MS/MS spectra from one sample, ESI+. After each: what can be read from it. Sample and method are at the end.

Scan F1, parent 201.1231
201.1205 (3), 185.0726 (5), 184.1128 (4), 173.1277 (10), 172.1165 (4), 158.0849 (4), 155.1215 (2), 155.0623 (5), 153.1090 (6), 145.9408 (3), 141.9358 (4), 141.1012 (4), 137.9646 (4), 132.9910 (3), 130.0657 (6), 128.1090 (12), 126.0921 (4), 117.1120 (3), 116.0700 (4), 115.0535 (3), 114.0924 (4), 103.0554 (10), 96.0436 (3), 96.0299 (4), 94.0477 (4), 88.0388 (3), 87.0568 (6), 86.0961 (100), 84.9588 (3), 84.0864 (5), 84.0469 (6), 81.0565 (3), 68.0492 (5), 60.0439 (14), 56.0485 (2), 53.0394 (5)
Ion C9H17N2O3+, likely [M+H]+ of C9H16N2O3; structure open. Class: Carboxylic acids and derivatives. (p = 0.80). Elutes at 312 s.
Fragment ions: 130.0657 = C9H8N+; 126.0921 = C7H12NO+; 114.0924 = C6H12NO+; 86.0961 = C5H12N+; 68.0492 = C4H6N+; 60.0439 = C2H6NO+; 53.0394 = C4H5+
Possible structures for C9H16N2O3 [M+H]+ (probability): CC(C)CC1N=C(O)C(CO)N=C1O (0.18); Cyclo-(Ile-Ser), CCC(C)C1NC(=O)C(CO)NC1=O (0.05); something else (0.77)

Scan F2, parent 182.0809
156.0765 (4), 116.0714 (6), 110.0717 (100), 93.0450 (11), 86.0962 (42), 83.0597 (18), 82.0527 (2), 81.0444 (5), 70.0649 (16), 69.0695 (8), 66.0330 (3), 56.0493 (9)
Ion formula probably C9H12NO3+. Elutes at 312 s.

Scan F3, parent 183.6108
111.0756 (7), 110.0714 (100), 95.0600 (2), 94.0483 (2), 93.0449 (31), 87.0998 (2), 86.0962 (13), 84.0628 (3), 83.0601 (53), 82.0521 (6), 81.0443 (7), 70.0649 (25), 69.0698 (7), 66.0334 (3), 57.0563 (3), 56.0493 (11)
No formula scored well. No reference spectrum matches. Elutes at 313 s.

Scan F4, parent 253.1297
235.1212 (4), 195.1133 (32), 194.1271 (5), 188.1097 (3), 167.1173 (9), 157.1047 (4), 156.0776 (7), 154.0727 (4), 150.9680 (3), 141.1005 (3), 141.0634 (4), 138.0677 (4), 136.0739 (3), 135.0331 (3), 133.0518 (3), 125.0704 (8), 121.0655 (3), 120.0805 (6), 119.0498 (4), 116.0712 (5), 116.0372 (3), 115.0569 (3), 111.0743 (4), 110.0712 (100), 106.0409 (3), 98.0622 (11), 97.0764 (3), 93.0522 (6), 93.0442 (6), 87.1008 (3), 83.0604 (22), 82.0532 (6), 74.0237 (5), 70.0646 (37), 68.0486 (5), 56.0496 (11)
Tentatively Histidylproline, NC(Cc1c[nH]cn1)C(=O)N1CCCC1C(=O)O or a related isomer (C11H16N4O3, [M+H]+). Class: Carboxylic acids and derivatives. (p = 0.55). Elutes at 313 s.
Fragment ions: 195.1133 = C10H15N2O2+; 167.1173 = C9H15N2O+; 156.0776 = C6H10N3O2+; 125.0704 = C6H9N2O+; 120.0805 = C8H10N+; 119.0498 = C8H7O+; 116.0712 = C5H10NO2+; 110.0712 = C5H8N3+; 93.0442 = C5H5N2+; 83.0604 = C4H7N2+; 74.0237 = C2H4NO2+; 70.0646 = C4H8N+; 68.0486 = C4H6N+; 56.0496 = C3H6N+
Possible structures for C11H16N4O3 [M+H]+ (probability): Histidylproline, NC(Cc1c[nH]cn1)C(=O)N1CCCC1C(=O)O (0.43); Pro-His, O=C(O)C(Cc1cnc[nH]1)NC(=O)C1CCCN1 (0.05); something else (0.52)

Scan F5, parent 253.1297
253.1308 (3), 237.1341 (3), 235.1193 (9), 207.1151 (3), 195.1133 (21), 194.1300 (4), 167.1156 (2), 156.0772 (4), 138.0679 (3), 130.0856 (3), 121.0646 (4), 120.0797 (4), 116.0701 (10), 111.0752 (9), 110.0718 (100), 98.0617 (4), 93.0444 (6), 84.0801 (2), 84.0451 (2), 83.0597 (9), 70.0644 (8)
Tentatively Histidylproline, NC(Cc1c[nH]cn1)C(=O)N1CCCC1C(=O)O or a related isomer (C11H16N4O3, [M+H]+). Class: Carboxylic acids and derivatives. (p = 0.57). Elutes at 313 s.
Fragment ions: 253.1308 = C11H17N4O3+ precursor; 235.1193 = C11H15N4O2+; 195.1133 = C10H15N2O2+; 156.0772 = C6H10N3O2+; 121.0646 = C8H9O+; 116.0701 = C5H10NO2+; 110.0718 = C5H8N3+; 93.0444 = C5H5N2+; 83.0597 = C4H7N2+; 70.0644 = C4H8N+
Possible structures for C11H16N4O3 [M+H]+ (probability): Histidylproline, NC(Cc1c[nH]cn1)C(=O)N1CCCC1C(=O)O (0.44); Pro-His, O=C(O)C(Cc1cnc[nH]1)NC(=O)C1CCCN1 (0.05); something else (0.51)

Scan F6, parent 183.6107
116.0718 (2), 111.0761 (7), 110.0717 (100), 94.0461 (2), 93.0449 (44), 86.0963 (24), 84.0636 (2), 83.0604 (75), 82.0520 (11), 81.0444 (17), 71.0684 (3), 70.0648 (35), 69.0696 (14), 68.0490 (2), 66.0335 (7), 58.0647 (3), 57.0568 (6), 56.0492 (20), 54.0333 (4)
No formula scored well. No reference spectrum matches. Elutes at 313 s.

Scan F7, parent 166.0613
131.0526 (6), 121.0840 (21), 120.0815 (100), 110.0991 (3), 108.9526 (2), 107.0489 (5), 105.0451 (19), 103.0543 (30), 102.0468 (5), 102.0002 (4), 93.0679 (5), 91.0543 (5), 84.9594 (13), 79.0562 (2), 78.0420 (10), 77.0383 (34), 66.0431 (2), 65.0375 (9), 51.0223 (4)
By mass alone: 105.0451 C6H5N2+, 103.0543 C8H7+, 77.0383 C6H5+. No formula scored well. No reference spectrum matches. Elutes at 314 s.

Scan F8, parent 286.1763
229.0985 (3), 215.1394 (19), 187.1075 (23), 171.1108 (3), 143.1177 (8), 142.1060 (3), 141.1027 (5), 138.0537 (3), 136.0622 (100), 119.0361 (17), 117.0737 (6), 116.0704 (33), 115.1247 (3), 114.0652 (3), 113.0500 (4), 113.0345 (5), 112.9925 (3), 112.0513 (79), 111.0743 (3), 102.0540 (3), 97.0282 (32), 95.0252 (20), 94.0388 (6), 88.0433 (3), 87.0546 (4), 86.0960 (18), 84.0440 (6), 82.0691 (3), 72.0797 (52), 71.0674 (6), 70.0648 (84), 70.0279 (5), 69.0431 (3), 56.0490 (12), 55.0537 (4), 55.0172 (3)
Ion C13H24N3O4+, likely [M+H]+ of C13H23N3O4; structure open. (p = 0.98). Elutes at 314 s.
Fragment ions: 215.1394 = C10H19N2O3+; 187.1075 = C8H15N2O3+; 143.1177 = C7H15N2O+; 141.1027 = C7H13N2O+; 119.0361 = C7H5NO+•; 116.0704 = C5H10NO2+; 113.0345 = C4H5N2O2+; 112.0513 = C4H6N3O+; 97.0282 = C5H5O2+; 87.0546 = C3H7N2O+; 86.0960 = C5H12N+; 84.0440 = C4H6NO+; 70.0648 = C4H8N+; 70.0279 = C3H4NO+; 56.0490 = C3H6N+

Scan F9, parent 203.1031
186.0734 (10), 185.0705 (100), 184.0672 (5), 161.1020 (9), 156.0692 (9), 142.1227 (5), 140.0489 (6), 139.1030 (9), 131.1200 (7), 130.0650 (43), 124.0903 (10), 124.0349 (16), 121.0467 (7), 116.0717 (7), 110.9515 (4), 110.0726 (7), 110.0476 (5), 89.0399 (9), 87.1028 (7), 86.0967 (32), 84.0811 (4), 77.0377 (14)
The ion is C8H15N2O4+. Possibly formed in the source. Much of the strong signal is not assigned to this ion. Elutes at 314 s.

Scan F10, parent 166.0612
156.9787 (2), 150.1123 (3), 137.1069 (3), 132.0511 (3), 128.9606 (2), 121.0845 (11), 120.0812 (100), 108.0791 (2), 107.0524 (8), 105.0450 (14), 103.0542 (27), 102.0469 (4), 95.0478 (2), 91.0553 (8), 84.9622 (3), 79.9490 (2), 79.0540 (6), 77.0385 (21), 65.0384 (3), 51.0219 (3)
By mass alone: 105.0450 C6H5N2+, 103.0542 C8H7+, 77.0385 C6H5+. No formula scored well. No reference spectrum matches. Elutes at 315 s.

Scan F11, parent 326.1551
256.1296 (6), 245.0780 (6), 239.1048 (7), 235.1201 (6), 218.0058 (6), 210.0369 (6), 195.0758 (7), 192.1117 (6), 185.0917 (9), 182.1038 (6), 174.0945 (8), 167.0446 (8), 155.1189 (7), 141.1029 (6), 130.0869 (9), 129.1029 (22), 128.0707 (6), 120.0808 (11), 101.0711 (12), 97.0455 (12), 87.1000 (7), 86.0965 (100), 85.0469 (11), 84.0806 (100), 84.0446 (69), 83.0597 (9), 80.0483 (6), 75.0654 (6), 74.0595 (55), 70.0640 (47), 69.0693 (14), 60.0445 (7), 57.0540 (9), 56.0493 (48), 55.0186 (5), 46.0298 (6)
By mass alone: 141.1029 C7H13N2O+, 130.0869 C6H12NO2+, 129.1029 C6H13N2O+, 128.0707 C6H10NO2+, 120.0808 C8H10N+, 101.0711 C4H9N2O+, 86.0965 C5H12N+, 84.0806 C5H10N+, 84.0446 C4H6NO+, 60.0445 C2H6NO+, 56.0493 C3H6N+. Ranked ion formulas (unconfirmed): C11H24N3O8+, score 0.11. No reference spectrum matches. Elutes at 315 s.

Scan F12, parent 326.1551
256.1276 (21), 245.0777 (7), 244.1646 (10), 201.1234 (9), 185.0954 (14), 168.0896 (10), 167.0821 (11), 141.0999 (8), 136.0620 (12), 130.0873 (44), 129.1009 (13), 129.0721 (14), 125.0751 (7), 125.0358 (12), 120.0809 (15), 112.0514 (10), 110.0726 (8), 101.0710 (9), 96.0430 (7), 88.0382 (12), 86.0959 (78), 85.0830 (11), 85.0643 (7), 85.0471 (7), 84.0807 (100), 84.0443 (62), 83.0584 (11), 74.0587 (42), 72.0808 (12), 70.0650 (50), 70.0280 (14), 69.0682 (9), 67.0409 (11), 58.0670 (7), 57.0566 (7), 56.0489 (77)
By mass alone: 167.0821 C8H11N2O2+, 120.0809 C8H10N+, 101.0710 C4H9N2O+, 84.0807 C5H10N+, 84.0443 C4H6NO+, 72.0808 C4H10N+, 70.0650 C4H8N+. No formula scored well. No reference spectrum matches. Elutes at 315 s.

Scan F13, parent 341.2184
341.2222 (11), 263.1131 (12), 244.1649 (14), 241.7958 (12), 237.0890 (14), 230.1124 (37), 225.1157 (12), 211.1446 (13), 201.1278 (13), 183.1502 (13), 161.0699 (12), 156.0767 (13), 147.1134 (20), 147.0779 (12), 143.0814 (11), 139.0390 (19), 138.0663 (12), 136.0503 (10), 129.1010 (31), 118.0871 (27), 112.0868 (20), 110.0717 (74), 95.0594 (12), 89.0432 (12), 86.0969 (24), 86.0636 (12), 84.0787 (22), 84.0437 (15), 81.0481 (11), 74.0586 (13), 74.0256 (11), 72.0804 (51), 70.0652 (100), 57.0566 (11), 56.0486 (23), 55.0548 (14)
Ion formula probably C16H29N4O4+. (p = 0.66). Elutes at 316 s.
Fragment ions: 341.2222 = C16H29N4O4+ precursor; 225.1157 = C15H15NO+•; 211.1446 = C11H19N2O2+; 201.1278 = C14H17O+; 183.1502 = C10H19N2O+; 156.0767 = C6H10N3O2+; 147.1134 = C6H15N2O2+; 143.0814 = C6H11N2O2+; 139.0390 = C7H7O3+; 138.0663 = C6H8N3O+; 136.0503 = C6H6N3O+; 118.0871 = C5H12NO2+; 112.0868 = C5H10N3+; 110.0717 = C5H8N3+; 86.0969 = C5H12N+; 84.0437 = C4H6NO+; 72.0804 = C4H10N+; 70.0652 = C4H8N+; 56.0486 = C3H6N+; 55.0548 = C4H7+

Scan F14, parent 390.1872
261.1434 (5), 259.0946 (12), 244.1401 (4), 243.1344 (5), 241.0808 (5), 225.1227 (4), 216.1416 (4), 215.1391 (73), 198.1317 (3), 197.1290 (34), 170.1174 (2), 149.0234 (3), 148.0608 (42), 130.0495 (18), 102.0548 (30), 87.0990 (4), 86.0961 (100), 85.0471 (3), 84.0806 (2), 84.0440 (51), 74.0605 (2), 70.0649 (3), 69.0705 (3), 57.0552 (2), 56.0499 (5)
Tentatively Glu-Leu-Glu, CC(C)CC(NC(=O)C(N)CCC(=O)O)C(=O)NC(CCC(=O)O)C(=O)O or a related isomer (C16H27N3O8, [M+H]+). Class: Polypeptides. (p = 0.63). Elutes at 316 s.
Fragment ions: 259.0946 = C13H13N3O3+•; 243.1344 = C11H19N2O4+; 225.1227 = C11H17N2O3+; 215.1391 = C10H19N2O3+; 197.1290 = C10H17N2O2+; 148.0608 = C5H10NO4+; 130.0495 = C5H8NO3+; 102.0548 = C4H8NO2+; 86.0961 = C5H12N+; 84.0440 = C4H6NO+; 56.0499 = C3H6N+
Possible structures for C16H27N3O8 [M+H]+ (probability): Glu-Leu-Glu, CC(C)CC(NC(=O)C(N)CCC(=O)O)C(=O)NC(CCC(=O)O)C(=O)O (0.63); Glu-Ile-Glu, CCC(C)C(NC(=O)C(N)CCC(=O)O)C(=O)NC(CCC(=O)O)C(=O)O (0.04); something else (0.33)

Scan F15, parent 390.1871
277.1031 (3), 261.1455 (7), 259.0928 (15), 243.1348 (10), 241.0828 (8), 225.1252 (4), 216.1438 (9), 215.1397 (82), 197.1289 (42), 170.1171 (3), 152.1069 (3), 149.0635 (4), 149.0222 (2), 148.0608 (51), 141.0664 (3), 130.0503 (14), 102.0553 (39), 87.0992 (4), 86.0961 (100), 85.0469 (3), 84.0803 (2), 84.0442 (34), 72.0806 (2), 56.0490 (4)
Tentatively Glu-Leu-Glu, CC(C)CC(NC(=O)C(N)CCC(=O)O)C(=O)NC(CCC(=O)O)C(=O)O or a related isomer (C16H27N3O8, [M+H]+). Class: Polypeptides. (p = 0.63). Elutes at 317 s.
Fragment ions: 261.1455 = C11H21N2O5+; 259.0928 = C10H15N2O6+; 243.1348 = C11H19N2O4+; 241.0828 = C10H13N2O5+; 215.1397 = C10H19N2O3+; 197.1289 = C10H17N2O2+; 148.0608 = C5H10NO4+; 130.0503 = C5H8NO3+; 102.0553 = C4H8NO2+; 86.0961 = C5H12N+; 84.0442 = C4H6NO+
Possible structures for C16H27N3O8 [M+H]+ (probability): Glu-Leu-Glu, CC(C)CC(NC(=O)C(N)CCC(=O)O)C(=O)NC(CCC(=O)O)C(=O)O (0.63); Glu-Ile-Glu, CCC(C)C(NC(=O)C(N)CCC(=O)O)C(=O)NC(CCC(=O)O)C(=O)O (0.04); something else (0.33)

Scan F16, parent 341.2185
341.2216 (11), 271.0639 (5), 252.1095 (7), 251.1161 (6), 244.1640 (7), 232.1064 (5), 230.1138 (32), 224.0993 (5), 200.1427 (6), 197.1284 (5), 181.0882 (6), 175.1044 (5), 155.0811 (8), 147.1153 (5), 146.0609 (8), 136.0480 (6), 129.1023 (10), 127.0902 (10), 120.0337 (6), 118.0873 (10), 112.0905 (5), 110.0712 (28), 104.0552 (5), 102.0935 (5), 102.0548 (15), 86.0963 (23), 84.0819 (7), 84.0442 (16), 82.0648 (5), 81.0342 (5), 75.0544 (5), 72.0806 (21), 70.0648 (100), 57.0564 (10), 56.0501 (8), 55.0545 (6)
Ion formula probably C16H29N4O4+. (p = 0.59). Elutes at 317 s.
Fragment ions: 341.2216 = C16H29N4O4+ precursor; 230.1138 = C9H16N3O4+; 200.1427 = C14H18N+; 197.1284 = C10H17N2O2+; 155.0811 = C7H11N2O2+; 146.0609 = C9H8NO+; 129.1023 = C6H13N2O+; 118.0873 = C5H12NO2+; 110.0712 = C5H8N3+; 102.0548 = C4H8NO2+; 86.0963 = C5H12N+; 84.0442 = C4H6NO+; 82.0648 = C5H8N+; 81.0342 = C5H5O+; 75.0544 = C2H7N2O+; 72.0806 = C4H10N+; 70.0648 = C4H8N+; 56.0501 = C3H6N+; 55.0545 = C4H7+

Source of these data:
Source: Pseudomonas aeruginosa
Instrument: timsTOF Pro
Study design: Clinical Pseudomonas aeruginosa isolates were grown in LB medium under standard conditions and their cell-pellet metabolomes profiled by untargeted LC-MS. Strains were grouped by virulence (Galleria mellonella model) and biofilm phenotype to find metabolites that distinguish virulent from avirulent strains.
Time: grown to OD600 about 2
Method: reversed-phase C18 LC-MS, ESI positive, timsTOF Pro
Extract: methanol
Medium: LB medium
Material: bacterial cell pellet
Strain: isolate MHH17704
Study: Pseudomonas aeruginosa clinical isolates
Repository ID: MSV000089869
